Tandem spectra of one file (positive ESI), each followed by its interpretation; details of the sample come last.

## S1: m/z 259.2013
84.0455|12%
84.0810|100% <C5H10N+>
86.0981|18%
91.0547|14% <C7H7+>
95.0855|40% <C7H11+>
105.0705|14% <C8H9+>
107.0500|13%
110.0699|15%
116.0707|9% <C5H10NO2+>
120.0795|38% <C8H10N+>
129.0709|10%
129.1013|44% <C6H13N2O+>
130.0858|45% <C6H12NO2+>
131.0888|11%
147.1132|16% <C6H15N2O2+>
175.1175|11%
189.0649|12%
216.0751|27%
-> Ion C13H27N2O3+, likely [M+H]+ of C13H26N2O3; structure open. Confidence 0.77. tR 189 s.

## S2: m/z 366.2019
84.0806|28% <C5H10N+>
91.0536|30% <C7H7+>
110.0698|59%
120.0810|88% <C8H10N+>
129.1019|26% <C6H13N2O+>
130.0648|49% <C9H8N+>
132.0800|49% <C9H10N+>
136.0762|79% <C8H10NO+>
144.0809|42% <C10H10N+>
145.1003|32% <C11H13+>
147.1137|31%
159.0906|100% <C10H11N2+>
166.0852|50% <C9H12NO2+>
170.0592|28% <C11H8NO+>
173.1285|56% <C8H17N2O2+>
175.1162|37%
206.1167|36% <C12H16NO2+>
280.1650|85% <C14H22N3O3+>
-> Best ion formula, uncertain: C18H28N3O5+. Confidence 0.71. tR 189 s.
Candidates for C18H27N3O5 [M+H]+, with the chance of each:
  0.10 Thr-Val-Phe, CC(C)C(NC(=O)C(N)C(C)O)C(=O)NC(Cc1ccccc1)C(=O)O
  0.08 Ser-Leu-Phe, CC(C)CC(NC(=O)C(N)CO)C(=O)NC(Cc1ccccc1)C(=O)O
  0.07 Ser-Ile-Phe, CCC(C)C(NC(=O)C(N)CO)C(=O)NC(Cc1ccccc1)C(=O)O
  0.04 Leu-Ser-Phe, CC(C)CC(N)C(=O)NC(CO)C(=O)NC(Cc1ccccc1)C(=O)O
  0.04 Val-Thr-Phe, CC(C)C(N)C(=O)NC(C(=O)NC(Cc1ccccc1)C(=O)O)C(C)O
  0.67 not listed

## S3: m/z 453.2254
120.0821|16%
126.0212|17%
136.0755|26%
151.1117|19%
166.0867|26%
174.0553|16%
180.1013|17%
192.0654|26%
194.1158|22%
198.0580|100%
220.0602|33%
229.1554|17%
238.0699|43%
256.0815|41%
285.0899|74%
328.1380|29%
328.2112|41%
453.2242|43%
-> Fragments with one fitting formula: 151.1117 C10H15O+, 136.0755 C8H10NO+. Commonly read as 136.0755 (tyrosine immonium), though other structures fit. Formula: undetermined. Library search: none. tR 190 s.

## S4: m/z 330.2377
72.0815|51% <C4H10N+>
84.0806|20% <C5H10N+>
86.0961|68% <C5H12N+>
107.0487|18% <C7H7O+>
110.0711|31% <C5H8N3+>
119.0854|19% <C9H11+>
120.0804|19% <C8H10N+>
128.1069|18% <C7H14NO+>
129.1011|24% <C6H13N2O+>
132.1017|20% <C6H14NO2+>
147.0786|22% <C8H9N3+•>
147.1142|18%
149.0953|36% <C10H13O+>
164.1062|21% <C10H14NO+>
171.1487|100% <C9H19N2O+>
173.1277|90% <C8H17N2O2+>
192.1033|19%
271.2009|22% <C14H27N2O3+>
-> Ion C16H32N3O4+, likely [M+H]+ of C16H31N3O4; structure open. A better scan would help confirm this. Confidence 0.72. tR 191 s.

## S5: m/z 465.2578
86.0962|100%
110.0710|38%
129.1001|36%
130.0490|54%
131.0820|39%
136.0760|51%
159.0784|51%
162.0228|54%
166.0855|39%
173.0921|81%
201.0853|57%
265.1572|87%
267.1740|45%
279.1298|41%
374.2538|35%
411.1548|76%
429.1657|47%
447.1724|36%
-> Fragments with one fitting formula: 173.0921 C7H13N2O3+, 130.0490 C5H8NO3+, 110.0710 C5H8N3+, 86.0962 C5H12N+. Commonly read as 110.0710 (histidine immonium), 86.0962 (leucine or isoleucine immonium), though other structures fit. Formula: undetermined. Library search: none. tR 194 s.

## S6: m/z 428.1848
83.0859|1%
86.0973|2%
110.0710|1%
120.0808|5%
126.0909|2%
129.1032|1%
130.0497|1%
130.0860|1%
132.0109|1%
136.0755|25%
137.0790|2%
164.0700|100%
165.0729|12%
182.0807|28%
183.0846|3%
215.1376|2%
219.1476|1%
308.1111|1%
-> Fragments with one fitting formula: 136.0755 C8H10NO+, 120.0808 C8H10N+. Commonly read as 136.0755 (tyrosine immonium), though other structures fit. Ranked ion formulas (unconfirmed): C19H30N3O6S+ (score 0.23, explains 86%). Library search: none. tR 195 s.

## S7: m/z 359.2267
70.0670|29%
84.0821|32%
86.0969|100% <C5H12N+>
110.0706|68% <C5H8N3+>
120.0813|57% <C8H10N+>
129.1007|32%
130.0845|23%
136.0758|44% <C8H10NO+>
141.1021|99% <C7H13N2O+>
147.1135|24%
155.1182|76% <C8H15N2O+>
156.1025|32% <C8H14NO2+>
166.0854|43% <C9H12NO2+>
183.1137|50%
200.1399|93%
201.1227|87% <C9H17N2O3+>
212.0898|33% <C8H12N4O3+•>
214.1056|24% <C8H14N4O3+•>
-> Tentatively Asn-Ile-Leu, CCC(C)C(NC(=O)C(N)CC(N)=O)C(=O)NC(CC(C)C)C(=O)O or a related isomer (C16H30N4O5, [M+H]+). Confidence 0.52. tR 196 s.

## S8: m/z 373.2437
84.0454|17%
84.0820|21%
86.0967|100% <C5H12N+>
110.0713|15% <C5H8N3+>
120.0803|15% <C8H10N+>
129.0662|18% <C5H9N2O2+>
132.1020|40% <C6H14NO2+>
141.0665|13% <C6H9N2O2+>
143.1172|19% <C7H15N2O+>
157.1330|21% <C8H17N2O+>
189.1231|21% <C8H17N2O3+>
196.1440|53% <C10H18N3O+>
197.1291|65%
214.1561|19%
215.1379|26% <C10H19N2O3+>
228.0480|15%
242.1488|39% <C11H20N3O3+>
243.1344|15%
-> Tentatively Gln-Leu-Ile, CCC(C)C(NC(=O)C(CC(C)C)NC(=O)C(N)CCC(N)=O)C(=O)O or a related isomer (C17H32N4O5, [M+H]+). Confidence 0.51. tR 197 s.

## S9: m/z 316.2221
70.0667|16%
84.0808|14% <C5H10N+>
86.0970|100% <C5H12N+>
110.0714|12% <C5H8N3+>
116.0701|11% <C5H10NO2+>
120.0799|20% <C8H10N+>
129.1006|21%
132.1021|30% <C6H14NO2+>
146.0612|9%
157.1337|51% <C8H17N2O+>
159.1111|10%
175.1172|9%
179.0714|10%
180.1013|12%
188.0685|9%
203.1393|16% <C9H19N2O3+>
240.0891|13%
314.2825|11%
-> Best ion formula, uncertain: C15H30N3O4+. A better scan would help confirm this. Confidence 0.76. tR 199 s.

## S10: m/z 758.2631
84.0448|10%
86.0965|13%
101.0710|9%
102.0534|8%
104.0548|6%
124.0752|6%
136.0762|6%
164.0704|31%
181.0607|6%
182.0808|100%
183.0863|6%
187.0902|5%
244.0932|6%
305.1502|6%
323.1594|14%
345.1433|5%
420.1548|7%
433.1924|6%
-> Fragments with one fitting formula: 124.0752 C7H10NO+, 101.0710 C4H9N2O+, 86.0965 C5H12N+, 84.0448 C4H6NO+. Formula: undetermined. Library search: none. tR 201 s.

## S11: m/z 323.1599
96.0807|3%
106.0654|2%
122.0598|1%
124.0755|20% <C7H10NO+>
125.0783|1%
136.0754|42% <C8H10NO+>
137.0786|4%
138.0911|2%
164.0702|100% <C9H10NO2+>
165.0736|8%
182.0807|13% <C9H12NO3+>
-> Best ion formula, uncertain: C16H23N2O5+. Confidence 0.51. tR 201 s.

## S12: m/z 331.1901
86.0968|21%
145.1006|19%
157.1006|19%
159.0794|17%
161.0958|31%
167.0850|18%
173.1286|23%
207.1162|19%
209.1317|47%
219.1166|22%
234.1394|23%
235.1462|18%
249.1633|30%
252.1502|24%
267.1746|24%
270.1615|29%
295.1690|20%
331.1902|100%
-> Mass differences fit 2 H2O to 295.1690, CH2O2 + H2O to 267.1746. Fragments with one fitting formula: 173.1286 C8H17N2O2+, 157.1006 C12H13+, 145.1006 C11H13+, 86.0968 C5H12N+. Commonly read as 86.0968 (leucine or isoleucine immonium), though other structures fit. Formula: undetermined. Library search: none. tR 203 s.

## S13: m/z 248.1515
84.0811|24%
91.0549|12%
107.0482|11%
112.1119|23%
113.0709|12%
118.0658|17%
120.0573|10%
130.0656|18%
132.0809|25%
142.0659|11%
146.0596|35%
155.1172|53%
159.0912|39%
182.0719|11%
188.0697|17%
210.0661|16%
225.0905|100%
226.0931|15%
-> Fragments with one fitting formula: 159.0912 C10H11N2+, 155.1172 C8H15N2O+, 113.0709 C5H9N2O+, 112.1119 C7H14N+, 84.0811 C5H10N+. Commonly read as 159.0912 (tryptophan immonium), 84.0811 (lysine or pipecolate immonium), though other structures fit. Formula: undetermined. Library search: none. tR 205 s.

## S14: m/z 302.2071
70.0666|15%
84.0801|46% <C5H10N+>
86.0962|100% <C5H12N+>
87.1020|17%
110.0708|35% <C5H8N3+>
117.0682|14%
120.0808|36% <C8H10N+>
129.1035|22%
130.0863|16% <C6H12NO2+>
133.1020|15%
136.0753|84% <C8H10NO+>
143.1173|70% <C7H15N2O+>
149.0713|23% <C8H9N2O+>
164.0700|39% <C9H10NO2+>
169.0966|24% <C8H13N2O2+>
180.0993|38%
229.1324|15%
289.1534|33%
-> Ion C14H28N3O4+, likely [M+H]+ of C14H27N3O4; structure open. A better scan would help confirm this. Confidence 0.81. tR 206 s.

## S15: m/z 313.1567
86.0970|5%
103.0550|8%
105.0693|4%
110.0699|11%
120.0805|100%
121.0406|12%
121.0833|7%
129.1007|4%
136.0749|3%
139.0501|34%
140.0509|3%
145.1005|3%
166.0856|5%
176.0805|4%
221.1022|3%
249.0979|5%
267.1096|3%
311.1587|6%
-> Fragments with one fitting formula: 139.0501 C6H7N2O2+, 120.0805 C8H10N+. Commonly read as 120.0805 (phenylalanine immonium), though other structures fit. Formula: undetermined. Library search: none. tR 208 s.

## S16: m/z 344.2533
70.0654|15% <C4H8N+>
72.0809|24% <C4H10N+>
84.0810|43% <C5H10N+>
85.0284|16% <C4H5O2+>
86.0968|100% <C5H12N+>
91.0532|16% <C7H7+>
110.0700|19% <C5H8N3+>
120.0819|31%
129.1030|22%
130.0648|18% <C9H8N+>
130.0851|24% <C6H12NO2+>
136.0748|58% <C8H10NO+>
137.0949|16% <C9H13O+>
147.1133|24% <C6H15N2O2+>
148.0767|17%
175.1184|20%
185.1655|51%
229.1524|22%
-> Ion C17H34N3O4+, likely [M+H]+ of C17H33N3O4; structure open. A better scan would help confirm this. Confidence 0.80. tR 208 s.

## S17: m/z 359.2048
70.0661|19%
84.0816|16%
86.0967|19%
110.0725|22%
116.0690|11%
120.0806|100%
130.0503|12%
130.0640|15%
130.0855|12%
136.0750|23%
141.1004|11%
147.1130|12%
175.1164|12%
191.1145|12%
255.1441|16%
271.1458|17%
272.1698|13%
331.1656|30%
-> Fragments with one fitting formula: 147.1130 C6H15N2O2+, 136.0750 C8H10NO+, 130.0855 C6H12NO2+, 120.0806 C8H10N+, 86.0967 C5H12N+. Commonly read as 136.0750 (tyrosine immonium), 120.0806 (phenylalanine immonium), 86.0967 (leucine or isoleucine immonium), though other structures fit. Formula: undetermined. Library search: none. tR 208 s.

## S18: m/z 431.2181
86.0976|15%
123.0432|15% <C7H7O2+>
129.1019|14% <C6H13N2O+>
137.0595|44% <C8H9O2+>
159.1130|12% <C7H15N2O2+>
164.0686|20%
180.0994|13%
200.1082|13%
224.0635|12%
228.1006|24% <C14H14NO2+>
236.1270|52% <C13H18NO3+>
246.1132|19%
250.1430|49% <C14H20NO3+>
253.1539|29% <C13H21N2O3+>
267.1701|36% <C14H23N2O3+>
274.1072|20% <C15H16NO4+>
291.1370|12% <C20H19O2+>
292.1175|100% <C15H18NO5+>
-> Ion C23H31N2O6+, likely [M+H]+ of C23H30N2O6; structure open. A better scan would help confirm this. Confidence 0.83. tR 215 s.
Candidates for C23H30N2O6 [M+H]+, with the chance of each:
  0.16 COc1cc(CCC(=O)NCCCCNC(=O)CCc2ccc(O)c(O)c2)ccc1O (in silico)
  0.84 not listed

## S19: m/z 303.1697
86.0969|5% <C5H12N+>
96.0813|7% <C6H10N+>
106.0653|2%
119.0848|3%
120.0809|11% <C8H10N+>
121.0882|7%
122.0596|4%
124.0756|21% <C7H10NO+>
134.0964|3%
136.0753|39% <C8H10NO+>
136.1118|2%
138.0911|38% <C8H12NO+>
152.0697|4%
161.0959|3%
162.0914|5% <C10H12NO+>
164.0705|37% <C9H10NO2+>
180.1014|100% <C10H14NO2+>
181.1038|10%
-> Best ion formula, uncertain: C17H23N2O3+. A better scan would help confirm this. Confidence 0.70. tR 216 s.

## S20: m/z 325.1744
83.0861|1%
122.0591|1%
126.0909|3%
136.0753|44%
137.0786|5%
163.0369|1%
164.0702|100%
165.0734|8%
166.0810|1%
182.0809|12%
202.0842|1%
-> Fragments with one fitting formula: 136.0753 C8H10NO+. Commonly read as 136.0753 (tyrosine immonium), though other structures fit. Ranked ion formulas (unconfirmed): C16H25N2O5+ (score 0.15, explains 68%). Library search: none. tR 216 s.

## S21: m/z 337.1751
96.0807|2%
122.0595|1%
124.0753|11% <C7H10NO+>
136.0756|35% <C8H10NO+>
137.0784|3%
148.0755|1%
164.0702|100% <C9H10NO2+>
165.0733|8%
166.0822|2%
182.0806|18% <C9H12NO3+>
183.0836|1%
229.1315|1%
-> Best ion formula, uncertain: C17H25N2O5+. Confidence 0.54. tR 219 s.

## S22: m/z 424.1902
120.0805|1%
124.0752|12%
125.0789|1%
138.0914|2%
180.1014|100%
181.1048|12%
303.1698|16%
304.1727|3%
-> Ranked ion formulas (unconfirmed): C20H30N3O5S+ (score 0.54, explains 96%). If right, neutral C20H29N3O5S, [M+H]+. If C20H30N3O5S+: fragments: 303.1698 C17H23N2O3+, 180.1014 C10H14NO2+, 124.0752 C7H10NO+. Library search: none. tR 223 s.

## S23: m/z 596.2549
126.0218|64% <C2H8NO3S+>
199.1477|16% <C15H19+>
208.0636|49% <C7H14NO4S+>
209.1318|22% <C16H17+>
227.1423|51% <C16H19O+>
317.2272|17%
319.2414|28% <C24H31+>
335.2369|92% <C24H31O+>
336.2400|25%
337.2516|62% <C24H33O+>
338.2561|22%
353.2477|27% <C24H33O2+>
460.2513|72% <C22H38NO9+>
461.2542|21%
462.2662|80%
463.2693|26%
478.2623|100% <C22H40NO10+>
479.2660|29%
-> Tentatively 3-Sulfocholyltaurine, CC(CCC(=O)NCCS(=O)(=O)O)C1CCC2C3C(O)CC4CC(OS(=O)(=O)O)CCC4(C)C3CC(O)C12C or a related isomer (C26H45NO10S2, [M+H]+). Confidence 0.51. tR 233 s.

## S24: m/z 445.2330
72.0809|6% <C4H10N+>
137.0594|71% <C8H9O2+>
138.0625|6%
166.0856|2%
179.0701|17% <C10H11O3+>
180.1005|6% <C10H14NO2+>
249.1585|3%
250.1431|100% <C14H20NO3+>
251.1464|15%
252.1492|2%
267.1698|53% <C14H23N2O3+>
268.1740|10%
281.1288|2%
299.1392|25% <C17H19N2O3+>
300.1414|6%
317.1493|13% <C17H21N2O4+>
318.1507|4%
445.2348|4% <C24H33N2O6+ precursor>
-> [M+H]+ of C24H32N2O6; best candidate, uncertain: JBIR-94, COc1cc(CCC(=O)NCCCCNC(=O)CCc2ccc(O)c(OC)c2)ccc1O. Confidence 0.65. tR 234 s.
Candidates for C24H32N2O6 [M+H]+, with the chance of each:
  0.65 JBIR-94, COc1cc(CCC(=O)NCCCCNC(=O)CCc2ccc(O)c(OC)c2)ccc1O
  0.35 not listed

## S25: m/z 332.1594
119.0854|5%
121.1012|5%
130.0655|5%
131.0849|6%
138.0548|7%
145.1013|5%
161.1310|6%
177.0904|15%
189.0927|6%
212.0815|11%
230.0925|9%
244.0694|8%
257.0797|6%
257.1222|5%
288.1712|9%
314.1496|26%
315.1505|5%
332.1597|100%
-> Fragments with one fitting formula: 145.1013 C11H13+, 138.0548 C7H8NO2+, 131.0849 C10H11+, 121.1012 C9H13+, 119.0854 C9H11+. Ranked ion formulas (unconfirmed): C17H22N3O4+ (score 0.48, explains 55%). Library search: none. tR 239 s.

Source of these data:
Organism: Mus musculus
Acquired on: maXis
Preparation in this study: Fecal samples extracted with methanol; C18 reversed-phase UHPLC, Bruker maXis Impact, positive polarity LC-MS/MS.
Material: feces
Extract: methanol
Method: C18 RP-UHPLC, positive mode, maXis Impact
Title: SEED Mouse Fecal
